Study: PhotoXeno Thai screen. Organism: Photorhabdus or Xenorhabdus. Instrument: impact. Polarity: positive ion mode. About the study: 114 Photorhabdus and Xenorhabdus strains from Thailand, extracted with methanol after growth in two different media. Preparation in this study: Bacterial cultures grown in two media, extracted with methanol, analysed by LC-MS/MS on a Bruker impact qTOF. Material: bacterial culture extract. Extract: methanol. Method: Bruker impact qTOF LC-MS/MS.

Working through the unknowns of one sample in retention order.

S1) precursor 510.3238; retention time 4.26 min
- main peaks (> 25 %): 213.123 [C10H17N2O3+]
- other peaks (≤ 25 %): 102.054; 110.071; 116.070 [C5H10NO2+]; 120.080; 169.133; 171.149 [C9H19N2O+]; 173.128; 197.129; 199.145; 201.123; 214.128; 298.213; 312.191 [C15H26N3O4+]
Result: [M+H]+ of C25H43N5O6; probably CC(C)C(N)C(=O)NC(C(=O)NC(C(=O)N1CCCC1C(=O)N1CCCC1C(=O)O)C(C)C)C(C)C or a near isomer. Class: Polypeptides. (p = 0.77).
Chance of each structure for C25H43N5O6 [M+H]+: CC(C)C(N)C(=O)NC(C(=O)NC(C(=O)N1CCCC1C(=O)N1CCCC1C(=O)O)C(C)C)C(C)C 0.77; not listed 0.23

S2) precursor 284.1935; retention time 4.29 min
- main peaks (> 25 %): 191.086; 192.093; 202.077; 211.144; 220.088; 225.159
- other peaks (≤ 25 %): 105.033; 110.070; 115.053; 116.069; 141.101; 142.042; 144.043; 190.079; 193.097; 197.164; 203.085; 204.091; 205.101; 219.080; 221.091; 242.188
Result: By mass alone: 116.069 C5H10NO2+.

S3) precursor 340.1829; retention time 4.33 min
- main peaks (> 25 %): 116.070 [C5H10NO2+]; 140.143 [C9H18N+]; 181.097 [C9H13N2O2+]; 227.139 [C11H19N2O3+]
- other peaks (≤ 25 %): 95.059; 98.095 [C6H12N+]; 110.069 [C5H8N3+]; 120.079 [C8H10N+]; 129.103 [C6H13N2O+]; 130.064 [C9H8N+]; 132.101 [C6H14NO2+]; 141.145; 144.044 [C9H6NO+]; 144.079 [C10H10N+]; 151.124; 181.133; 182.100; 197.164 [C11H21N2O+]; 209.093; 210.092 [C14H12NO+]; 225.161; 229.154 [C11H21N2O3+]
Result: Best ion formula, uncertain: C16H26N3O5+. This scan alone may not settle the call. (p = 0.69)

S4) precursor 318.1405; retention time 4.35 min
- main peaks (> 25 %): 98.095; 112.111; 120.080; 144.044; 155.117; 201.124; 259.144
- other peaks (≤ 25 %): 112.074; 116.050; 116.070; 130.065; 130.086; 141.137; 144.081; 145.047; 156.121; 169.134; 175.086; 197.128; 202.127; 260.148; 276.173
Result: By mass alone: 141.137 C8H17N2+, 116.070 C5H10NO2+, 112.111 C7H14N+, 98.095 C6H12N+. Formula candidates: C16H20N3O4+ (92% of fragment height).

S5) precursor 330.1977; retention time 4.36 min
- main peaks (> 25 %): 110.070 [C5H8N3+]; 116.070 [C5H10NO2+]; 120.080 [C8H10N+]; 128.107 [C7H14NO+]; 129.101 [C6H13N2O+]; 130.064 [C9H8N+]; 130.085 [C6H12NO2+]; 169.134 [C9H17N2O+]; 183.148 [C10H19N2O+]
- other peaks (≤ 25 %): 98.095 [C6H12N+]; 112.086 [C5H10N3+]; 118.085 [C5H12NO2+]; 130.049 [C5H8NO3+]; 144.044 [C9H6NO+]; 156.100 [C8H14NO2+]; 158.061 [C10H8NO+]; 171.112 [C8H15N2O2+]; 183.093; 195.074; 199.105 [C9H15N2O3+]; 211.144 [C11H19N2O2+]; 229.153 [C11H21N2O3+]
Result: Best ion formula, uncertain: C15H28N3O5+. This scan alone may not settle the call. (p = 0.71)

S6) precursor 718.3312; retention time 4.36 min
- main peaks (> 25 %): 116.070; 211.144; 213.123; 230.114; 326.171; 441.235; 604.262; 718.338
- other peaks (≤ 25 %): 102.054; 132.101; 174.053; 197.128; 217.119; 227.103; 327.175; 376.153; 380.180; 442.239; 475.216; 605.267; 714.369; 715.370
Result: By mass alone: 116.070 C5H10NO2+, 102.054 C4H8NO2+.

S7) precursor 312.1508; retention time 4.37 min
- main peaks (> 25 %): 98.095 [C6H12N+]; 112.111 [C7H14N+]; 155.117 [C8H15N2O+]; 165.066 [C8H9N2O2+]; 169.133 [C9H17N2O+]; 201.123 [C9H17N2O3+]
- other peaks (≤ 25 %): 95.084; 99.099; 113.115; 116.069 [C5H10NO2+]; 118.086 [C5H12NO2+]; 126.090; 141.138 [C8H17N2+]; 144.044 [C9H6NO+]; 144.100; 156.121; 158.117; 166.069; 170.138; 183.077 [C8H11N2O3+]; 197.128 [C10H17N2O2+]; 202.126
Result: Best ion formula, uncertain: C14H22N3O5+. This scan alone may not settle the call. (p = 0.68)

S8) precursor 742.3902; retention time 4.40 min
- main peaks (> 25 %): 284.124; 383.193; 397.208; 496.277; 742.396 [C33H56N7O12+ (precursor)]
- other peaks (≤ 25 %): 155.081 [C7H11N2O2+]; 169.134 [C9H17N2O+]; 197.128 [C10H17N2O2+]; 213.160; 247.130; 254.151; 256.129; 285.127; 300.156; 355.197; 369.214; 384.196; 398.212; 468.282; 497.280; 595.345; 643.329 [C28H47N6O11+]
Result: [M+H]+ of C33H55N7O12; a weak lead is CCC(C)C(NC(=O)C(CCC(=O)O)NC(=O)CNC(=O)C1CCCN1C(=O)C(N)C(C)C)C(=O)NC(C(=O)NC(CCC(=O)O)C(=O)O)C(C)C or something close to it. (p = 0.53).
Chance of each structure for C33H55N7O12 [M+H]+: CCC(C)C(NC(=O)C(CCC(=O)O)NC(=O)CNC(=O)C1CCCN1C(=O)C(N)C(C)C)C(=O)NC(C(=O)NC(CCC(=O)O)C(=O)O)C(C)C 0.53; CC(C)CC(NC(=O)C(CCC(=O)O)NC(=O)CNC(=O)C1CCCN1C(=O)C(N)C(C)C)C(=O)NC(C(=O)NC(CCC(=O)O)C(=O)O)C(C)C (in silico) 0.03; not listed 0.44

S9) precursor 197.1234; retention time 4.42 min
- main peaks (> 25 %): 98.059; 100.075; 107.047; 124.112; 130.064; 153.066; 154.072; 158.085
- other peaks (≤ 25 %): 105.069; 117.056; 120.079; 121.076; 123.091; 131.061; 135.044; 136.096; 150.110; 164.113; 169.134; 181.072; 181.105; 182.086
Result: By mass alone: 124.112 C8H14N+.

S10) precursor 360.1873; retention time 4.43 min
- main peaks (> 25 %): 116.070 [C5H10NO2+]; 120.080 [C8H10N+]; 213.123 [C10H17N2O3+]; 217.134 [C13H17N2O+]
- other peaks (≤ 25 %): 98.059 [C5H8NO+]; 98.095 [C6H12N+]; 102.054; 103.053 [C8H7+]; 110.069 [C5H8N3+]; 112.037; 117.074; 121.083; 132.101 [C6H14NO2+]; 136.076; 144.080; 156.101 [C8H14NO2+]; 183.150; 214.126; 218.139; 220.087; 245.130; 249.085
Result: [M+H]+ of C19H25N3O4; probably Phe-Pro-Pro, NC(Cc1ccccc1)C(=O)N1CCCC1C(=O)N1CCCC1C(=O)O or a near isomer. Class: Polypeptides. (p = 0.74).
Chance of each structure for C19H25N3O4 [M+H]+: Phe-Pro-Pro, NC(Cc1ccccc1)C(=O)N1CCCC1C(=O)N1CCCC1C(=O)O 0.74; not listed 0.26

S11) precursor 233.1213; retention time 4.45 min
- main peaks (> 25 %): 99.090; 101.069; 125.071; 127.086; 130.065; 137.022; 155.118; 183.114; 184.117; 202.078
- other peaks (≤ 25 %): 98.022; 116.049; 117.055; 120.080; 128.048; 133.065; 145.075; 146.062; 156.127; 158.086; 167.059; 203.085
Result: Neutral losses: CH5N to 202.078. By mass alone: 101.069 C4H9N2O+, 99.090 C5H11N2+.

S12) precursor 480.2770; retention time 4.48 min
- main peaks (> 25 %): 155.081 [C7H11N2O2+]; 183.149 [C10H19N2O+]; 252.134; 337.223; 365.218 [C18H29N4O4+]; 480.282 [C23H38N5O6+ (precursor)]
- other peaks (≤ 25 %): 110.070 [C5H8N3+]; 116.070 [C5H10NO2+]; 127.086 [C6H11N2O+]; 156.084; 184.153; 211.144 [C11H19N2O2+]; 213.123 [C10H17N2O3+]; 224.140; 228.112; 240.171; 253.137; 268.166; 326.207; 338.226; 366.221; 383.230
Result: [M+H]+ of C23H37N5O6; a weak lead is CCC(C)C(NC(=O)C1CCCN1C(=O)CNC(=O)C1CCCN1)C(=O)N1CCCC1C(=O)O or something close to it. Class: Polypeptides. (p = 0.52).
Chance of each structure for C23H37N5O6 [M+H]+: CCC(C)C(NC(=O)C1CCCN1C(=O)CNC(=O)C1CCCN1)C(=O)N1CCCC1C(=O)O 0.35; CC(C)CC(NC(=O)C1CCCN1C(=O)CNC(=O)C1CCCN1)C(=O)N1CCCC1C(=O)O (in silico) 0.04; not listed 0.61

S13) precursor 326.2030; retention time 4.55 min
- main peaks (> 25 %): 116.069 [C5H10NO2+]; 120.080 [C8H10N+]; 183.149 [C10H19N2O+]; 324.229
- other peaks (≤ 25 %): 95.059 [C5H7N2+]; 110.071 [C5H8N3+]; 118.064 [C8H8N+]; 120.054 [C6H6N3+]; 121.029 [C7H5O2+]; 129.103 [C6H13N2O+]; 130.064 [C9H8N+]; 137.071 [C7H9N2O+]; 146.059 [C9H8NO+]; 156.077 [C6H10N3O2+]; 165.139 [C10H17N2+]; 167.156; 195.077 [C9H11N2O3+]; 211.119; 211.144 [C11H19N2O2+]; 213.121 [C10H17N2O3+]; 265.112; 323.198
Result: Likely formula C16H27N3O4 ([M+H]+, ion C16H28N3O4+). This scan alone may not settle the call. (p = 0.73)

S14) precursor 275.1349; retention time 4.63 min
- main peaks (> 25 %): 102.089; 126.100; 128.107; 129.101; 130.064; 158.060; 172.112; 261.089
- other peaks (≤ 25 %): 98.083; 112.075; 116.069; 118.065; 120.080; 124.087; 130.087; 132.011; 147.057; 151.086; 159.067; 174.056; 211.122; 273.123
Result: By mass alone: 116.069 C5H10NO2+. Formula candidates: C15H19N2O3+ (82% of fragment height).

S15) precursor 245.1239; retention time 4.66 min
- main peaks (> 25 %): 120.080 [C8H10N+]; 154.073
- other peaks (≤ 25 %): 98.047; 98.059 [C5H8NO+]; 103.053 [C8H7+]; 105.068 [C8H9+]; 112.026; 121.083; 125.070 [C6H9N2O+]; 126.078; 131.048 [C9H7O+]; 137.070; 148.075; 153.065 [C7H9N2O2+]; 155.077; 160.112; 172.112 [C12H14N+]; 173.115; 187.123; 199.124; 217.134 [C13H17N2O+]
Result: [M+H]+ of C14H16N2O2; probably cyclo(L-Phe-D-Pro), O=C1NC(Cc2ccccc2)C(=O)N2CCCC12 or a near isomer. Class: Carboxylic acids and derivatives. (p = 0.84).
Chance of each structure for C14H16N2O2 [M+H]+: cyclo(L-Phe-D-Pro), O=C1NC(Cc2ccccc2)C(=O)N2CCCC12 0.84; not listed 0.16
